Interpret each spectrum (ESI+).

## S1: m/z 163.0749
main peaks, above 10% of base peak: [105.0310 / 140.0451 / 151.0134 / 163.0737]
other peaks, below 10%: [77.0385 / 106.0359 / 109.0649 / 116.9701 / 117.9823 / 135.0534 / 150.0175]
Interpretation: Ion formula C10H11O2+; adduct and structure open. A better scan would help confirm this. Observed at 35 s.

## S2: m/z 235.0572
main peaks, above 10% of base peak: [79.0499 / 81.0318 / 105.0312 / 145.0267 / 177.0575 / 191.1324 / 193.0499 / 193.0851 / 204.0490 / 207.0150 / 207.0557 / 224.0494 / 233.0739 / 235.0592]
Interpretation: Best ion formula, uncertain: C10H12NaO5+. Another ion of the same compound would help confirm this. Observed at 50 s.

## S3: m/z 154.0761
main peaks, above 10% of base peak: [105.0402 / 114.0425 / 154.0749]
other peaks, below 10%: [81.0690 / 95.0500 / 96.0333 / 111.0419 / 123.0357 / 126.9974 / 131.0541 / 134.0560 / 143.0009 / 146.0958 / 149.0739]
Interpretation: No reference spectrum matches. Formula: undetermined. Observed at 41 s.

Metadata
Species: Homo sapiens
MS platform: maXis
Material: feces
Project: Danone fermentation study
Repository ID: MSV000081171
